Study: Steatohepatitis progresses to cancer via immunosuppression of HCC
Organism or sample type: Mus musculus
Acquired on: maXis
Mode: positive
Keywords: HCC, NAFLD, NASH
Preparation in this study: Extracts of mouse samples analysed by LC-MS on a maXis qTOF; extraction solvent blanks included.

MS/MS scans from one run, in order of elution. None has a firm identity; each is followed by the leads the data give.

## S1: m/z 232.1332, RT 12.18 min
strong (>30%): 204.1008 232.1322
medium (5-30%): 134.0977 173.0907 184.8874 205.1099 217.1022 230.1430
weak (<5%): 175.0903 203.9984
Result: Ion C14H18NO2+, likely [M+H]+ of C14H17NO2; structure open. Estimated probability 0.88.
Assigned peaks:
204.1008: C12H14NO2+ (C2H4 lost)
232.1322: C14H18NO2+ (precursor)

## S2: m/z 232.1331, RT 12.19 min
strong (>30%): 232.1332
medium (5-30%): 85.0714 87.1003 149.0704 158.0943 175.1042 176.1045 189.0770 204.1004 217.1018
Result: Ion C14H18NO2+, likely [M+H]+ of C14H17NO2; structure open.

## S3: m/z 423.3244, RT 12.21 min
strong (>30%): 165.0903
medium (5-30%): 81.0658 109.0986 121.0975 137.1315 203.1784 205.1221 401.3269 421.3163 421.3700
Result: Tentative composition C29H43O2+. Likely class: Prenol lipids. Estimated probability 0.69.
Assigned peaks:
137.1315: C10H17+
165.0903: C10H13O2+
203.1784: C15H23+
205.1221: C13H17O2+
Possible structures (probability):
Vatiquinone, CC(C)=CCCC(C)=CCCC(C)=CCCC(C)(O)CCC1=C(C)C(=O)C(C)=C(C)C1=O as [M+H-H2O]+: 0.24
CC(C)=CCCC(C)=CC=CC(C)=CCCC1(C)CCc2c(C)c(O)c(C)c(C)c2O1 as [M+H]+: 0.06
not listed: 0.70

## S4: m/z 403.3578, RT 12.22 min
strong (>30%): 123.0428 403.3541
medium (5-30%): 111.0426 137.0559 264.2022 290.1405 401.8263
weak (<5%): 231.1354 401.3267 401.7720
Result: Ion C27H47O2+, likely [M+H]+ of C27H46O2; structure open. This scan alone may not settle the call. Estimated probability 0.76.
Assigned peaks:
123.0428: C7H7O2+
403.3541: C27H47O2+ (precursor)

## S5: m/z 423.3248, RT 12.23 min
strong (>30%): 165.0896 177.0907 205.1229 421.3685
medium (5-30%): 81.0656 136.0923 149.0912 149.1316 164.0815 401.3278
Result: Tentative composition C29H43O2+.

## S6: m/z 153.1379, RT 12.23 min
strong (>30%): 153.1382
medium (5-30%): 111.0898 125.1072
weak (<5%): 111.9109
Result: Tentative composition C9H17N2+.

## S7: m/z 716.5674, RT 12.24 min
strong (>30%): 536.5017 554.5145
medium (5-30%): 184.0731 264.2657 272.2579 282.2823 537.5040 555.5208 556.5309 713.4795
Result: Ion C40H78NO9+, likely [M+H]+ of C40H77NO9; structure open. Likely class: Sphingolipids. Estimated probability 0.87.
Assigned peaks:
184.0731: C9H12O4+•
272.2579: C16H34NO2+
536.5017: C34H66NO3+
554.5145: C34H68NO4+
556.5309: C34H70NO4+

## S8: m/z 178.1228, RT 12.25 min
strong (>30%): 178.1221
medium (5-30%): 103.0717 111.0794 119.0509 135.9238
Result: Tentative composition C11H16NO+.

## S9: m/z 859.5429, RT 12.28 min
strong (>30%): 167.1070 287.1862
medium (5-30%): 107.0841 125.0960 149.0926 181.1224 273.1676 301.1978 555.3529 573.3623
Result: Small ions: 167.1070 C10H15O2+, 125.0960 C8H13O+.

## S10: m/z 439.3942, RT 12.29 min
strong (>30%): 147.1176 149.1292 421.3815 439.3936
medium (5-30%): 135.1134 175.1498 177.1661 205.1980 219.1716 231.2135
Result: Composition C31H51O+; not identified further.

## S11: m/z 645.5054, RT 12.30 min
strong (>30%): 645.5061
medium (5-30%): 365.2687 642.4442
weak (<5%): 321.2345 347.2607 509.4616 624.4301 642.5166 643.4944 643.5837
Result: Tentative composition C40H69O6+. This scan alone may not settle the call.

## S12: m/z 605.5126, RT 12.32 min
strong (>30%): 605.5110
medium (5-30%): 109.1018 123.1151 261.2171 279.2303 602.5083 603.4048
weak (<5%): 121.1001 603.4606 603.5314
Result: Tentative composition C38H69O5+. This scan alone may not settle the call.

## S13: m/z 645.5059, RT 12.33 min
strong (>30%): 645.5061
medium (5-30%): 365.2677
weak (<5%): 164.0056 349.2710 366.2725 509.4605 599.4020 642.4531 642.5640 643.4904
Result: Tentative composition C38H70NaO6+.

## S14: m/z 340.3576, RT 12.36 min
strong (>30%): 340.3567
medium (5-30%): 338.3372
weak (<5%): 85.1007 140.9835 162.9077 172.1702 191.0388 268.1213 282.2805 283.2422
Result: Tentative composition C22H46NO+. This scan alone may not settle the call.

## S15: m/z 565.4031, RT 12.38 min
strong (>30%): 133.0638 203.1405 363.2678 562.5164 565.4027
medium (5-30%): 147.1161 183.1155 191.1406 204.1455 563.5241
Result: Composition C40H53O2+; not identified further. This scan alone may not settle the call. Much of the strong signal is not assigned to this ion.
